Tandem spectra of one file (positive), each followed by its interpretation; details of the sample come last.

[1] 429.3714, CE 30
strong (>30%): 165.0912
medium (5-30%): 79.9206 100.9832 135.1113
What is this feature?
Best ion formula, uncertain: C29H49O2+. (p = 0.50). RT 169 s.
Assigned peaks: 165.0912 C10H13O2+

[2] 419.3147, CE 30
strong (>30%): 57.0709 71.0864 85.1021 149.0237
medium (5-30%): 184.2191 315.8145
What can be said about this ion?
Tentative formulas, best first: C26H43O4+ (92% of fragment height). Under C26H43O4+: main product ions: 149.0237 C8H5O3+, 85.1021 C6H13+, 71.0864 C5H11+, 57.0709 C4H9+. RT 171 s.

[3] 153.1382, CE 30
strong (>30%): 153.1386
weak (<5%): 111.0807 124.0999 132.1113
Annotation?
Best ion formula, uncertain: C9H17N2+. RT 174 s.

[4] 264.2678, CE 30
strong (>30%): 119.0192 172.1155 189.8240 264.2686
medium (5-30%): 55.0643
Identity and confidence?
Best ion formula, uncertain: C18H34N+. May be an in-source fragment. Much of the strong signal is not assigned to this ion. RT 177 s.

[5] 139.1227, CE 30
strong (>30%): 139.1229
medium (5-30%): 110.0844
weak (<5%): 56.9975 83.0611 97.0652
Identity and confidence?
Ion formula C8H15N2+; adduct and structure open. (p = 1.00). RT 178 s.
Assigned peaks: 83.0611 C4H7N2+ (C4H8 lost); 139.1229 C8H15N2+ (precursor)
Ranked candidates: 0.30 C4mim, CCCCn1cc[n+](C)c1 as [M]+; 0.05 N,3-diethyl-1H-pyrrol-2-amine, CCNc1[nH]ccc1CC as [M+H]+; 0.65 none of these

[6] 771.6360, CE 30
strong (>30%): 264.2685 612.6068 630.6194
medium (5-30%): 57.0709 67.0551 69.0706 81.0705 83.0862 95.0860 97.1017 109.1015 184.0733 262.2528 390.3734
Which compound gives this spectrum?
Ion formula C44H88N2O6P+; adduct and structure open. This scan alone may not settle the call. (p = 0.97). RT 185 s.
Assigned peaks: 57.0709 C4H9+; 67.0551 C5H7+; 69.0706 C5H9+; 81.0705 C6H9+; 83.0862 C6H11+; 95.0860 C7H11+; 97.1017 C7H13+; 109.1015 C8H13+; 184.0733 C5H15NO4P+; 264.2685 C18H34N+; 390.3734 C26H48NO+; 630.6194 C42H80NO2+

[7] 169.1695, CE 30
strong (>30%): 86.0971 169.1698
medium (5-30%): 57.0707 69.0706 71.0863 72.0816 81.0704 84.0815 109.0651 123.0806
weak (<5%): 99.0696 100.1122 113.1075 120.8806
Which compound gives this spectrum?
C10H21N2+; most likely C10H20N2 as [M+H]+. No structure assigned. (p = 0.73). RT 186 s.
Assigned peaks: 57.0707 C4H9+; 69.0706 C5H9+; 71.0863 C5H11+ (C5H10N2 lost); 72.0816 C4H10N+ (C6H11N lost); 81.0704 C6H9+ (C4H12N2 lost); 84.0815 C5H10N+ (C5H11N lost); 86.0971 C5H12N+ (C5H9N lost); 100.1122 C6H14N+ (C4H7N lost); 113.1075 C6H13N2+ (C4H8 lost); 169.1698 C10H21N2+ (precursor)

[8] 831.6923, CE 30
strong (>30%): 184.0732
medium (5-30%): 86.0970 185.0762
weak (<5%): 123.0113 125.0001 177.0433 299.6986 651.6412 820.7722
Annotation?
C47H96N2O7P+; most likely C47H95N2O7P as [M+H]+. No structure assigned. This scan alone may not settle the call. (p = 0.71). RT 188 s.
Assigned peaks: 86.0970 C5H12N+; 125.0001 C2H6O4P+; 184.0732 C9H12O4+•

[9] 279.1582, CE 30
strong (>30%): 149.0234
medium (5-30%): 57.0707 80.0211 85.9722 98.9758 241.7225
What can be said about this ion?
C16H23O4+; most likely C16H22O4 as [M+H]+. No structure assigned. Class: Benzene and substituted derivatives. (p = 0.96). RT 189 s.
Assigned peaks: 57.0707 C4H9+; 149.0234 C8H5O3+
Ranked candidates for C16H22O4 [M+H]+: 0.30 MEHP, CCCCC(CC)COC(=O)c1ccccc1C(=O)O; 0.08 Dibutyl phthalate, CCCCOC(=O)c1ccccc1C(=O)OCCCC; 0.06 Octyl hydrogen phthalate, CCCCCCCCOC(=O)c1ccccc1C(=O)O; 0.04 Diisobutyl phthalate, CC(C)COC(=O)c1ccccc1C(=O)OCC(C)C; 0.52 none of these

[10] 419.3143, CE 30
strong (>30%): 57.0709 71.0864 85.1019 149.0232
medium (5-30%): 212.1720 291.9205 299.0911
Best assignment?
No confident match or formula. RT 190 s.

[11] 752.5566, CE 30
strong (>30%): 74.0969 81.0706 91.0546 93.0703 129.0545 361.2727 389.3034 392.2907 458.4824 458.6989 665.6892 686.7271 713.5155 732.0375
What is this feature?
Best ion formula, uncertain: C43H79NO7P+. RT 191 s.

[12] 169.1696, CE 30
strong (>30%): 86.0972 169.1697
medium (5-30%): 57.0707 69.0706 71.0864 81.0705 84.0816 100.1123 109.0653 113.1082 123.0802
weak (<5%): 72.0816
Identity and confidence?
C10H21N2+; most likely C10H20N2 as [M+H]+. No structure assigned. (p = 0.73). RT 195 s.
Assigned peaks: 57.0707 C4H9+; 69.0706 C5H9+; 71.0864 C5H11+ (C5H10N2 lost); 72.0816 C4H10N+ (C6H11N lost); 81.0705 C6H9+ (C4H12N2 lost); 84.0816 C5H10N+ (C5H11N lost); 86.0972 C5H12N+ (C5H9N lost); 100.1123 C6H14N+ (C4H7N lost); 113.1082 C6H13N2+ (C4H8 lost); 169.1697 C10H21N2+ (precursor)

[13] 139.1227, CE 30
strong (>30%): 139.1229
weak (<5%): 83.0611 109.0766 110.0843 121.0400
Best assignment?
C8H15N2+; most likely C8H14N2 as [M+H]+. No structure assigned. (p = 0.81). RT 196 s.
Assigned peaks: 83.0611 C4H7N2+ (C4H8 lost); 109.0766 C6H9N2+ (C2H6 lost); 139.1229 C8H15N2+ (precursor)

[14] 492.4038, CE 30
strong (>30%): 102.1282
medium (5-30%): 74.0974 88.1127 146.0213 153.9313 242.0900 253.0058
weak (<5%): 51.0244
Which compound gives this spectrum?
Best ion formula, uncertain: C30H54NO4+. This scan alone may not settle the call. (p = 0.78). RT 196 s.

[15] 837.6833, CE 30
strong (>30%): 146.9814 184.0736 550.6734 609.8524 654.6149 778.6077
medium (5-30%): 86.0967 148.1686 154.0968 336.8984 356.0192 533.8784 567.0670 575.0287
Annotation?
Ion formula C47H95N2NaO6P+; adduct and structure open. This scan alone may not settle the call. RT 197 s.

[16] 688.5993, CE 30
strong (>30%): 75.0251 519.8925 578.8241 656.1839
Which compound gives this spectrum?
Ion formula C42H83KNO3+; adduct and structure open. Another ion of the same compound would help confirm this. Much of the strong signal is not assigned to this ion. RT 198 s.

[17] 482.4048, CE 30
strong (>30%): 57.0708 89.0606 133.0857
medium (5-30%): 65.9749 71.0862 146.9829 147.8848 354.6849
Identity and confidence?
C25H56NO7+; most likely C25H52O7 as [M+NH4]+. No structure assigned. Class: Organooxygen compounds. This scan alone may not settle the call. (p = 0.92). RT 198 s.
Assigned peaks: 57.0708 C4H9+; 71.0862 C5H11+
Ranked candidates for C25H52O7 [M+NH4]+: 0.43 CCCCCCCCCCCCCOCCOCCOCCOCCOCCOCCO; 0.57 none of these

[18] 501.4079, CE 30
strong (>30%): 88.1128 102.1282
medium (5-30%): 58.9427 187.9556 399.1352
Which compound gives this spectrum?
Tentative formulas, best first: C28H57N2O3S+ (69% of fragment height). RT 200 s.

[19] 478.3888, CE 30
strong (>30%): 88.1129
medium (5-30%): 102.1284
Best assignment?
Best ion formula, uncertain: C29H52NO4+. Class: Steroids and steroid derivatives. (p = 0.88). RT 201 s.
Assigned peaks: 88.1129 C5H14N+; 102.1284 C6H16N+

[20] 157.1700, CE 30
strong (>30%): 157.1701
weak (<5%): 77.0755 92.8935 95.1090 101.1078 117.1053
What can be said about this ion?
Ion formula C9H21N2+; adduct and structure open. This scan alone may not settle the call. RT 204 s.

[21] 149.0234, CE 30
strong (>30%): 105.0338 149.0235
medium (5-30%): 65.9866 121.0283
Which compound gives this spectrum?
Best ion formula, uncertain: C8H5O3+. May be an in-source fragment. (p = 0.88). RT 204 s.
Assigned peaks: 105.0338 C7H5O+ (CO2 lost); 121.0283 C7H5O2+ (CO lost); 149.0235 C8H5O3+ (precursor)

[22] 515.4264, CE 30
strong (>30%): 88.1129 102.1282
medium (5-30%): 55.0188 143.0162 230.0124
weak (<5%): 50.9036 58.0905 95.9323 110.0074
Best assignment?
Unassigned. RT 205 s.

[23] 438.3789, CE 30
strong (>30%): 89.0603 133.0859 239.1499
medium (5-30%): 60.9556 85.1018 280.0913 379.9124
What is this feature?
[M+NH4]+ of C23H48O6; a weak lead is 2-[2-[2-[2-(2-tridecoxyethoxy)ethoxy]ethoxy]ethoxy]ethanol, CCCCCCCCCCCCCOCCOCCOCCOCCOCCO or something close to it. Class: Organooxygen compounds. (p = 0.52). RT 205 s.
Assigned peaks: 85.1018 C6H13+; 239.1499 C10H23O6+
Ranked candidates for C23H48O6 [M+NH4]+: 0.25 2-[2-[2-[2-(2-tridecoxyethoxy)ethoxy]ethoxy]ethoxy]ethanol, CCCCCCCCCCCCCOCCOCCOCCOCCOCCO; 0.75 none of these

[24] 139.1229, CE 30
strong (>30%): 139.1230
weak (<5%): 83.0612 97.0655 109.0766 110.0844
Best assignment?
C8H15N2+; most likely C8H14N2 as [M+H]+. No structure assigned. (p = 0.81). RT 205 s.
Assigned peaks: 83.0612 C4H7N2+ (C4H8 lost); 109.0766 C6H9N2+ (C2H6 lost); 139.1230 C8H15N2+ (precursor)

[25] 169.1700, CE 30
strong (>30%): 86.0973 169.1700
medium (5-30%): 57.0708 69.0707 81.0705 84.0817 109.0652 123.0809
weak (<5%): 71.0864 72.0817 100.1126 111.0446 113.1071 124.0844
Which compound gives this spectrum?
C10H21N2+; most likely C10H20N2 as [M+H]+. No structure assigned. (p = 0.73). RT 205 s.
Assigned peaks: 57.0708 C4H9+; 69.0707 C5H9+; 71.0864 C5H11+ (C5H10N2 lost); 72.0817 C4H10N+ (C6H11N lost); 81.0705 C6H9+ (C4H12N2 lost); 84.0817 C5H10N+ (C5H11N lost); 86.0973 C5H12N+ (C5H9N lost); 100.1126 C6H14N+ (C4H7N lost); 113.1071 C6H13N2+ (C4H8 lost); 169.1700 C10H21N2+ (precursor)

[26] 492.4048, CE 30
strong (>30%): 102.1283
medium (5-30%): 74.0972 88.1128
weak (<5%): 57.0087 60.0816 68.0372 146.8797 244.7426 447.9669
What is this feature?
Best ion formula, uncertain: C30H54NO4+. (p = 0.80). RT 206 s.

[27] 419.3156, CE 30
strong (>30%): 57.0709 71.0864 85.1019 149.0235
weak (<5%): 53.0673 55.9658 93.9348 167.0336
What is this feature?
Tentative formulas, best first: C26H43O4+ (83% of fragment height). If right, neutral C26H42O4, [M+H]+. Under C26H43O4+: fragments: 149.0235 C8H5O3+, 85.1019 C6H13+, 71.0864 C5H11+, 57.0709 C4H9+. RT 208 s.

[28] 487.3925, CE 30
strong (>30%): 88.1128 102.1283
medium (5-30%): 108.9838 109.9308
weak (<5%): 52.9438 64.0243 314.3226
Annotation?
Tentative formulas, best first: C27H55N2O3S+ (68% of fragment height). RT 209 s.

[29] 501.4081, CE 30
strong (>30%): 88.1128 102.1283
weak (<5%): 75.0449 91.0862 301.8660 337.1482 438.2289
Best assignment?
Tentative formulas, best first: C28H57N2O3S+ (73% of fragment height). RT 209 s.

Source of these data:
Organism or sample type: Homo sapiens
Instrument: Thermo Q Exactive Orbitrap
Sample: extract: methanol; clinical group: healthy control; method: reversed-phase C18, positive mode; material: whole blood; sample source: Whole blood; chromatography: Reversed phase; Phenomenex Kinetex C18 (30 x 2.1mm,1.7um)
Project: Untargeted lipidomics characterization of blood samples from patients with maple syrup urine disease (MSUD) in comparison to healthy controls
